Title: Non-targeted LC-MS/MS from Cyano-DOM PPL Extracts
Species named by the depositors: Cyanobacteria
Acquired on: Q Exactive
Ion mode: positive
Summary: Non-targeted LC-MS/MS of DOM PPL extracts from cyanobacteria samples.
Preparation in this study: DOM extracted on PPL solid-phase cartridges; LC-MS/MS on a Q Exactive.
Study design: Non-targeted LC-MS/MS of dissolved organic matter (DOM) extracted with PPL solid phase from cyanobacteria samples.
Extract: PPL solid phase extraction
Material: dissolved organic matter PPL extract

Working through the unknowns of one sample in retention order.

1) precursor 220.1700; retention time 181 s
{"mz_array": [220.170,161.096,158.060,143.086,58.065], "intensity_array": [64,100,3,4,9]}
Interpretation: Best ion formula, uncertain: C14H22NO+. Confidence 0.73.

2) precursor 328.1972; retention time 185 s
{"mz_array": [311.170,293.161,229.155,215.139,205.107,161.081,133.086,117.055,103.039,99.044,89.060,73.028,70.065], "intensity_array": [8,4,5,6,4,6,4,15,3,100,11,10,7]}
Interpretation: Tentatively O=C(O)CCOCCOCCOCCOCCOCCO (C13H26O8, [M+NH4]+). Class: Carboxylic acids and derivatives. Confidence 0.57.
Chance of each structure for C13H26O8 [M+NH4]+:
  O=C(O)CCOCCOCCOCCOCCOCCO: 0.57
  other: 0.43

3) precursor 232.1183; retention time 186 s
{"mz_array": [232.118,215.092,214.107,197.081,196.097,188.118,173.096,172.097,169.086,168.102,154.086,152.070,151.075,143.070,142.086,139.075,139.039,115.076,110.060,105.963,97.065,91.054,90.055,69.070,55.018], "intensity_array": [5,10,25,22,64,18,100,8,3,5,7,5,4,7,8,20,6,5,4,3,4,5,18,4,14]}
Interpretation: Fragment formulas: 214.107 C10H16NO4+, 197.081 C10H13O4+, 196.097 C10H14NO3+, 139.075 C8H11O2+. Best ion formula, uncertain: C10H18NO5+. Confidence 0.78.

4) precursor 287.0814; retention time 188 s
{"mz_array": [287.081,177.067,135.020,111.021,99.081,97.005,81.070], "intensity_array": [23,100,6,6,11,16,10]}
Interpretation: [M+H]+ of C9H20O6P2, probably CCC1(COP(C)(=O)OC)COP(C)(=O)OC1. Confidence 0.78.
Chance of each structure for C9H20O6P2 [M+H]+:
  CCC1(COP(C)(=O)OC)COP(C)(=O)OC1: 0.78
  other: 0.22

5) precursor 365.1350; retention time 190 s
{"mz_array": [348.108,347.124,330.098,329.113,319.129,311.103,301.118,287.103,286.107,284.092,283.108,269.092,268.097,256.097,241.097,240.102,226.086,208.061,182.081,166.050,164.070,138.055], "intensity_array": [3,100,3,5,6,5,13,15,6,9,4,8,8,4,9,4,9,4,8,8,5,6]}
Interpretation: Ion C17H21N2O7+, likely [M+H]+ of C17H20N2O7; structure open. Confidence 0.88.

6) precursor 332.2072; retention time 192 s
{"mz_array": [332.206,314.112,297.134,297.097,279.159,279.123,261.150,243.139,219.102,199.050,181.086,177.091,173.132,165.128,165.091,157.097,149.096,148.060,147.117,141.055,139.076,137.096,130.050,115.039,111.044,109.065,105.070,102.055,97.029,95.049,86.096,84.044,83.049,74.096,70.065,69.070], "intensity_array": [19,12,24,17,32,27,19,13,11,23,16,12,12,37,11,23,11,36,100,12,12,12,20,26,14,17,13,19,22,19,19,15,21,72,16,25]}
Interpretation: Best ion formula, uncertain: C16H30NO6+. Confidence 0.63.

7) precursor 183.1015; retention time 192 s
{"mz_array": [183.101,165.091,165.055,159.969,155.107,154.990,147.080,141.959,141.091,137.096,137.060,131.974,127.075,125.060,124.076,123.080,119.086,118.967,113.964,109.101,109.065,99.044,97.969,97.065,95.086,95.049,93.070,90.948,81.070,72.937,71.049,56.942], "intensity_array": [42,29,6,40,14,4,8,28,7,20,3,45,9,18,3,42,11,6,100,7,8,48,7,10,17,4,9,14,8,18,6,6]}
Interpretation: Peaks explained: 123.080 C8H11O+, 99.044 C5H7O2+. Ion C10H15O3+, likely [M+H]+ of C10H14O3; structure open.

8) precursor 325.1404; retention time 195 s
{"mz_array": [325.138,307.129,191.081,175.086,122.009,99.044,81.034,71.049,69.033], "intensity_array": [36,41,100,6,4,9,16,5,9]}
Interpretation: [M+H]+ of C15H20N2O6, probably Quinoxalinedione + 2Methyl +, Cc1cc2[nH]c(=O)c(=O)n(CC(O)C(O)C(O)CO)c2cc1C. Confidence 0.84.
Chance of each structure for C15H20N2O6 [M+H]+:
  Quinoxalinedione + 2Methyl +, Cc1cc2[nH]c(=O)c(=O)n(CC(O)C(O)C(O)CO)c2cc1C: 0.84
  other: 0.16

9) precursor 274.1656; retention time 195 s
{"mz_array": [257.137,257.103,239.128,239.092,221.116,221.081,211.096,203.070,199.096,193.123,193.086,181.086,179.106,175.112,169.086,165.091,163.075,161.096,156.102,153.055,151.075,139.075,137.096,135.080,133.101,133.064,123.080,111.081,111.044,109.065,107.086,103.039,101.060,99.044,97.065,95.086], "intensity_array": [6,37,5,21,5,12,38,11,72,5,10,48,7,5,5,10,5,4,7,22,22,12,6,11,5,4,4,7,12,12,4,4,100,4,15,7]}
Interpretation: Main product ions: 211.096 C11H15O4+, 199.096 C10H15O4+, 181.086 C10H13O3+, 101.060 C5H9O2+. Best ion formula, uncertain: C13H24NO5+. Confidence 0.62.

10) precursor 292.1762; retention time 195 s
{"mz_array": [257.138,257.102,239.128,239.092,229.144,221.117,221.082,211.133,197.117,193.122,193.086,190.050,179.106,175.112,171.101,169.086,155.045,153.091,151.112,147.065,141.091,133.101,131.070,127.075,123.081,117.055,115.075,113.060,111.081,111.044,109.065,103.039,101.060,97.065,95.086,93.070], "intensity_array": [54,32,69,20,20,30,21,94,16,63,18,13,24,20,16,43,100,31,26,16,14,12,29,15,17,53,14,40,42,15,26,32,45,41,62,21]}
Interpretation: Main product ions: 257.138 C13H21O5+, 239.128 C13H19O4+, 211.133 C12H19O3+, 193.122 C12H17O2+, 117.055 C5H9O3+, 95.086 C7H11+. Ion C13H26NO6+, likely [M+NH4]+ of C13H22O6; structure open. Confidence 0.83.

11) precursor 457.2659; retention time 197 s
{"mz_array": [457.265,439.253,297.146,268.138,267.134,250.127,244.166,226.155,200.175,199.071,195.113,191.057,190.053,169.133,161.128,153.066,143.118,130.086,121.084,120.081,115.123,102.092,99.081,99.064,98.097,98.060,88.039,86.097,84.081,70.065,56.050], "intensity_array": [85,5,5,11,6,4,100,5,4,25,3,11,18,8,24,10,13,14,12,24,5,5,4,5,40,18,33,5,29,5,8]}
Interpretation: Ion C21H37N4O7+, likely [M+H]+ of C21H36N4O7; structure open. This scan alone may not settle the call. Confidence 0.87.

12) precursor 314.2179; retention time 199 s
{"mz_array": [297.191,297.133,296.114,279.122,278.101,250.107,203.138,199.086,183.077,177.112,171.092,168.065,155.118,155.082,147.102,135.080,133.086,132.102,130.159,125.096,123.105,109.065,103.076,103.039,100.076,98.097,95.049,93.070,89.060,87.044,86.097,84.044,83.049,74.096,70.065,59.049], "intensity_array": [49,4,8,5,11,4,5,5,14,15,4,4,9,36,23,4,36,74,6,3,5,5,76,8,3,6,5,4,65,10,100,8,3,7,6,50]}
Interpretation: The ion is C13H32NO7+. This scan alone may not settle the call. Confidence 0.95.

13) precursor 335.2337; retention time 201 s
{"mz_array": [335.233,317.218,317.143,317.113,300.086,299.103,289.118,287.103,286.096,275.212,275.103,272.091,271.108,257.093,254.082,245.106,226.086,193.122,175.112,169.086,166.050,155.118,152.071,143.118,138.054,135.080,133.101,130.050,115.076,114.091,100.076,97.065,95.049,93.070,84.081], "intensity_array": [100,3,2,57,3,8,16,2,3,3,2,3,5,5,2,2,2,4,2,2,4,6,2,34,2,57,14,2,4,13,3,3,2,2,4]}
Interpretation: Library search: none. Formula: undetermined. Low-mass fragments fit 133.101 C10H13+, 115.076 C6H11O2+, 100.076 C5H10NO+, 84.081 C5H10N+.

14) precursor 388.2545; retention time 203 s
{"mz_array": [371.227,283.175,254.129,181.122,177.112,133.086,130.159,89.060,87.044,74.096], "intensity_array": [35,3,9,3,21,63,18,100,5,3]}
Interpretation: [M+NH4]+ of C16H34O9, probably Octaethylene glycol, OCCOCCOCCOCCOCCOCCOCCOCCO. Confidence 0.88.
Chance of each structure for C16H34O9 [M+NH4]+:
  Octaethylene glycol, OCCOCCOCCOCCOCCOCCOCCOCCO: 0.88
  other: 0.12

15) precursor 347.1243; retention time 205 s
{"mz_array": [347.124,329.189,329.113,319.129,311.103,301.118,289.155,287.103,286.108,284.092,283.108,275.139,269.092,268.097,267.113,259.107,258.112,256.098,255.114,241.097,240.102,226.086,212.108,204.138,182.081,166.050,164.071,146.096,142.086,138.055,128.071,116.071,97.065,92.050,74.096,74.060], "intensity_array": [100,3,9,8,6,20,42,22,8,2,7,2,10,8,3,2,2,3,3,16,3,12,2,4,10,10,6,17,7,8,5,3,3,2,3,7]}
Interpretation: Best ion formula, uncertain: C17H19N2O6+. Confidence 0.86.

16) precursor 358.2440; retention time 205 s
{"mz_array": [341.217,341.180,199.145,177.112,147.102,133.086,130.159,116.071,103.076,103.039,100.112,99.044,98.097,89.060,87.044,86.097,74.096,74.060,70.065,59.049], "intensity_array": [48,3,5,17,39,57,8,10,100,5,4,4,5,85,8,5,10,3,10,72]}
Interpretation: [M+NH4]+ of C15H32O8, probably COCCOCCOCCOCCOCCOCCOCCO. Confidence 0.77.
Chance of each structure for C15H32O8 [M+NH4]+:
  COCCOCCOCCOCCOCCOCCOCCO: 0.77
  other: 0.23
